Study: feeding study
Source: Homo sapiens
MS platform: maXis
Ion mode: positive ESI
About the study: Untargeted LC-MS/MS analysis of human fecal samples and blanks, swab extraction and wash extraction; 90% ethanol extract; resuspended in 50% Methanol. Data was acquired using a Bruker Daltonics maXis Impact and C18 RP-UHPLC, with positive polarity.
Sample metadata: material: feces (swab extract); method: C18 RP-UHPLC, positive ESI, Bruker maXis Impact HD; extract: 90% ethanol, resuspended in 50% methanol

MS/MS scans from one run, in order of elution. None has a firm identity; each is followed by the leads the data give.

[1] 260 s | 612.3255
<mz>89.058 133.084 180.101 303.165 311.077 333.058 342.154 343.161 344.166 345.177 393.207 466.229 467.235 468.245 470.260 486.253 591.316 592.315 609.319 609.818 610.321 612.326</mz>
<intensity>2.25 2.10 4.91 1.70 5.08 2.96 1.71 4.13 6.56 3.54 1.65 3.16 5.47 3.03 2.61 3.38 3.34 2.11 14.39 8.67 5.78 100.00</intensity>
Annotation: Mass differences fit HF to 592.315. Small ions: 89.058 C4H9O2+. Possible markers: 89.058 (polyethylene glycol unit).

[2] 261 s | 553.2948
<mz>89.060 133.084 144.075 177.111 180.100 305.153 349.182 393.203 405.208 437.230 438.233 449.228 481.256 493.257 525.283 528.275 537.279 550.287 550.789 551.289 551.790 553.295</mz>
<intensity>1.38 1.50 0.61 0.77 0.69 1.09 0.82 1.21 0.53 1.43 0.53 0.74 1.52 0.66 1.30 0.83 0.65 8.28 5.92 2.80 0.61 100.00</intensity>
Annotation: Small ions: 144.075 C5H10N3O2+, 89.060 C4H9O2+. Possible markers: 89.060 (polyethylene glycol unit).

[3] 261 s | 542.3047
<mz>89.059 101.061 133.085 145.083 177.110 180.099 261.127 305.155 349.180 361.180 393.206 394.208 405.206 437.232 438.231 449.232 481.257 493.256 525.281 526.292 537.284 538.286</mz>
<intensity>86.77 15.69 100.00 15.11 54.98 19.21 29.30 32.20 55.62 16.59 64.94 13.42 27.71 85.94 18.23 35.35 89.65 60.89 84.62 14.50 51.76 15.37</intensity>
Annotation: Mass differences fit NH3 to 525.281. Small ions: 89.059 C4H9O2+. Possible markers: 89.059 (polyethylene glycol unit).

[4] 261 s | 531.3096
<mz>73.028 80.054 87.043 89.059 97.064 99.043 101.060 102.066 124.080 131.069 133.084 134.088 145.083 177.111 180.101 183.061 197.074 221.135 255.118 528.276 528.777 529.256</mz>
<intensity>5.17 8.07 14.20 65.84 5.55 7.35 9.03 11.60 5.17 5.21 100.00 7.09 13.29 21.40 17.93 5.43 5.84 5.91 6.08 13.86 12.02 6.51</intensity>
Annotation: Small ions: 89.059 C4H9O2+, 87.043 C4H7O2+, 73.028 C3H5O2+. Possible markers: 89.059 (polyethylene glycol unit). Candidate ion formulas, none certain: C26H47N2O7S+, score 0.11.

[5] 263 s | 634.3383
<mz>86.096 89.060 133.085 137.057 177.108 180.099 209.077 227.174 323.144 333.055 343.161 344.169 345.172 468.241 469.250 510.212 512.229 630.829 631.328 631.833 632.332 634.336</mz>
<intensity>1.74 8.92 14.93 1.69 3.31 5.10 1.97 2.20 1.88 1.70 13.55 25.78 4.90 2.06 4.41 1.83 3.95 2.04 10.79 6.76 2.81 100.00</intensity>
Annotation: Small ions: 89.060 C4H9O2+, 86.096 C5H12N+. Possible markers: 89.060 (polyethylene glycol unit).

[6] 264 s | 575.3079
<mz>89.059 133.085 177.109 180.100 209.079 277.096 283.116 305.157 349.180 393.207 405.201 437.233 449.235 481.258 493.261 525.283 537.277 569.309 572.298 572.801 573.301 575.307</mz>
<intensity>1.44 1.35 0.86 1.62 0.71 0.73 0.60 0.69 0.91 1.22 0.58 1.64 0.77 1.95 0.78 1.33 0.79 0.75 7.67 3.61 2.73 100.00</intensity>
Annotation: Small ions: 89.059 C4H9O2+. Possible markers: 89.059 (polyethylene glycol unit).

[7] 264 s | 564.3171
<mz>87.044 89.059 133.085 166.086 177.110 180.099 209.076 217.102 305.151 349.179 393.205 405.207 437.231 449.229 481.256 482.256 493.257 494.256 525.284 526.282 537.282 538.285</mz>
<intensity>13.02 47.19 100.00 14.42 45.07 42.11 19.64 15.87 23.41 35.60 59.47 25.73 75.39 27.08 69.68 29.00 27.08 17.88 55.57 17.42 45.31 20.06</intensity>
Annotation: Small ions: 89.059 C4H9O2+, 87.044 C4H7O2+. Possible markers: 89.059 (polyethylene glycol unit).

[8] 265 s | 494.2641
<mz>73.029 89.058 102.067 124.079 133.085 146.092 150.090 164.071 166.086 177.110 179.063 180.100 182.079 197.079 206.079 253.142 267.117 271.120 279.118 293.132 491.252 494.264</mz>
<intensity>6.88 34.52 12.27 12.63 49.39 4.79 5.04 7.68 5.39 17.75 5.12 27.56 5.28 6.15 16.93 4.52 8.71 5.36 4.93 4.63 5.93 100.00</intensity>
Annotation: Small ions: 89.058 C4H9O2+, 73.029 C3H5O2+. Possible markers: 89.058 (polyethylene glycol unit).

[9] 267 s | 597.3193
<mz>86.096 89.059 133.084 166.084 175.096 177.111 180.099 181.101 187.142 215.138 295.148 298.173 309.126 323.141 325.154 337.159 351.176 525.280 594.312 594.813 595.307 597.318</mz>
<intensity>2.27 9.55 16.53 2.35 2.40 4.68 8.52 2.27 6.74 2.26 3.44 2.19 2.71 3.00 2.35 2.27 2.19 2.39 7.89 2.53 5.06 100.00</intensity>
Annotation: Small ions: 89.059 C4H9O2+, 86.096 C5H12N+. Possible markers: 89.059 (polyethylene glycol unit).

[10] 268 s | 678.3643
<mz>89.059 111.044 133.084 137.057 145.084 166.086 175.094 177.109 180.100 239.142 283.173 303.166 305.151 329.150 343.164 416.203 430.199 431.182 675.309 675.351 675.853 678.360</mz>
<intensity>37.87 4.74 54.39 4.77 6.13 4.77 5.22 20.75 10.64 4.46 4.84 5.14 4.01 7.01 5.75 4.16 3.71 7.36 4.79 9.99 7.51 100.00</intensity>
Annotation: Small ions: 89.059 C4H9O2+. Possible markers: 89.059 (polyethylene glycol unit).

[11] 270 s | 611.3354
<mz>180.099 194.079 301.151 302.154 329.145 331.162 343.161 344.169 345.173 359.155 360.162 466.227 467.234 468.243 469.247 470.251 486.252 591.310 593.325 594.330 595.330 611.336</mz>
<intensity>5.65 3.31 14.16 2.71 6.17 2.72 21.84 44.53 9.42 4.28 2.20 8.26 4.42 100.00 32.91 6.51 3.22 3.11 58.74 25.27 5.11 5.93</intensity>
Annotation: C33H45N4O7+; most likely C33H44N4O7 as [M+H]+. No structure assigned. What was isolated is the M+2 isotope of that ion. Estimated probability 0.84.

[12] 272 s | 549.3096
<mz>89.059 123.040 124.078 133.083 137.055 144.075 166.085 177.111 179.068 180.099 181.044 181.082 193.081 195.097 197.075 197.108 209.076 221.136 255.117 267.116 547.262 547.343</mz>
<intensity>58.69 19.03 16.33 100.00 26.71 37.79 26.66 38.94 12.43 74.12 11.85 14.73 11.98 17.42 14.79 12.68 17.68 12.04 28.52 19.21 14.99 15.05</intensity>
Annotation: Ion formula probably C23H49O14+. This scan alone may not settle the call. Some main peaks are unassigned, so the spectrum may be mixed.

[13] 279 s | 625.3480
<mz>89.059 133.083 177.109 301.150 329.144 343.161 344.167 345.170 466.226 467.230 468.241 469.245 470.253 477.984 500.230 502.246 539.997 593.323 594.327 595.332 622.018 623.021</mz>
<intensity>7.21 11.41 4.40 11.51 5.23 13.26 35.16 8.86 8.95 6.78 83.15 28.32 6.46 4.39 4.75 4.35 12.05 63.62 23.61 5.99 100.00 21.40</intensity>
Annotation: Mass differences fit CH4O to 593.323. Small ions: 89.059 C4H9O2+.

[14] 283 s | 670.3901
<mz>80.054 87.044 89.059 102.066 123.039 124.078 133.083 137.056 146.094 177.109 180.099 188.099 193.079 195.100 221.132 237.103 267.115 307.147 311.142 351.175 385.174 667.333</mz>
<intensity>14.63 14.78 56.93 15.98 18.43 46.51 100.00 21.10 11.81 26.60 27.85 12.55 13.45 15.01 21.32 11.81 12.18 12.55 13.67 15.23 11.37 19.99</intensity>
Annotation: Small ions: 89.059 C4H9O2+, 87.044 C4H7O2+. Possible markers: 89.059 (polyethylene glycol unit).

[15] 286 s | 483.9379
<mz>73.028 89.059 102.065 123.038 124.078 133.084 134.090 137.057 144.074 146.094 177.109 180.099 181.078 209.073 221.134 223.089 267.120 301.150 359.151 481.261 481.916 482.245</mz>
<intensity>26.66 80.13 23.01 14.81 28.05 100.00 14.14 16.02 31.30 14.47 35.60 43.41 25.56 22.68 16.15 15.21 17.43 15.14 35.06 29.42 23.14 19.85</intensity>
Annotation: Small ions: 89.059 C4H9O2+, 73.028 C3H5O2+. Possible markers: 89.059 (polyethylene glycol unit).

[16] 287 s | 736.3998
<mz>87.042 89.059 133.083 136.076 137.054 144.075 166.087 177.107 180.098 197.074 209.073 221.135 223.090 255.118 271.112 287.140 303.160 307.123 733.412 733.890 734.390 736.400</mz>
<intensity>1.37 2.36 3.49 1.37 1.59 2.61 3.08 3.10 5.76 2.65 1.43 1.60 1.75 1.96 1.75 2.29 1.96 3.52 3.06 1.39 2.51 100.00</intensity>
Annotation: Small ions: 144.075 C5H10N3O2+, 89.059 C4H9O2+. Possible markers: 89.059 (polyethylene glycol unit).

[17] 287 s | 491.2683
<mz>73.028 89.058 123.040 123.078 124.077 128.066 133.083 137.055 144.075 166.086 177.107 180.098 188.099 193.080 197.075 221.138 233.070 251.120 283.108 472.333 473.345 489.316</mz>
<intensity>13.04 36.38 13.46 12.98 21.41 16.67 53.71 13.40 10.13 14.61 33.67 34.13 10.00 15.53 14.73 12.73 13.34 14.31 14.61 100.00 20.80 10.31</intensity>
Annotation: Small ions: 89.058 C4H9O2+, 73.028 C3H5O2+. Possible markers: 89.058 (polyethylene glycol unit).

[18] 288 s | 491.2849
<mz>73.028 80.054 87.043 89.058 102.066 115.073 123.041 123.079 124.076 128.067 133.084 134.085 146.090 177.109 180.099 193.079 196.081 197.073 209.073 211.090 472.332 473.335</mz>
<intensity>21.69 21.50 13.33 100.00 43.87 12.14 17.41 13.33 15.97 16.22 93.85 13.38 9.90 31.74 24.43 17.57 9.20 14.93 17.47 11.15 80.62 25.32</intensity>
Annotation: Small ions: 89.058 C4H9O2+, 87.043 C4H7O2+, 73.028 C3H5O2+. Possible markers: 89.058 (polyethylene glycol unit).

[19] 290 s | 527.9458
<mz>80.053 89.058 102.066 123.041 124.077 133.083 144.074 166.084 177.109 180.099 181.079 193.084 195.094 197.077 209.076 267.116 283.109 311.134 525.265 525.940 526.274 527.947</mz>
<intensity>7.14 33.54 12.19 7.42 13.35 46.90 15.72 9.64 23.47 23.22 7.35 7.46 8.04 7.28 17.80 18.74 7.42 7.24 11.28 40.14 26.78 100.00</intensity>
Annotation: Small ions: 124.077 C7H10NO+, 89.058 C4H9O2+. Possible markers: 89.058 (polyethylene glycol unit).

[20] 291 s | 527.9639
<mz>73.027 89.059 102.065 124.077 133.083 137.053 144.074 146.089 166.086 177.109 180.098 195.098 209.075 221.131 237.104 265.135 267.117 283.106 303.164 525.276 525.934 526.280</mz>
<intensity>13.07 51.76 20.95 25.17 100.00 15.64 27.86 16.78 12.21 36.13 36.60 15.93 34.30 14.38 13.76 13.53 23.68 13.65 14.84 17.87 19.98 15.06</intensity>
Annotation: Small ions: 89.059 C4H9O2+, 73.027 C3H5O2+. Possible markers: 89.059 (polyethylene glycol unit).

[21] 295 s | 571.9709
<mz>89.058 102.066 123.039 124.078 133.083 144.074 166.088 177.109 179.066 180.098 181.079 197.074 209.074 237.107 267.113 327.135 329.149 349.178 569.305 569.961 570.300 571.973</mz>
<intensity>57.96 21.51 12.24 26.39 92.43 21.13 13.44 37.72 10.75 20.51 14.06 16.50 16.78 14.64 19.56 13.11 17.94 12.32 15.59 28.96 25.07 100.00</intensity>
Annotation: Small ions: 89.058 C4H9O2+. Possible markers: 89.058 (polyethylene glycol unit).

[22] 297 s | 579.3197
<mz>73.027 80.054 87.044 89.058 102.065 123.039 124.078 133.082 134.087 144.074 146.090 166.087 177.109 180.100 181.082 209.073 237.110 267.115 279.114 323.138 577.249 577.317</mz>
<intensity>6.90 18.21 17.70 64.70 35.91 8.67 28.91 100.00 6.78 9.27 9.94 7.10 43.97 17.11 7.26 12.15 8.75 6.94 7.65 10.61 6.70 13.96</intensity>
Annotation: Small ions: 89.058 C4H9O2+, 87.044 C4H7O2+, 73.027 C3H5O2+. Possible markers: 89.058 (polyethylene glycol unit).
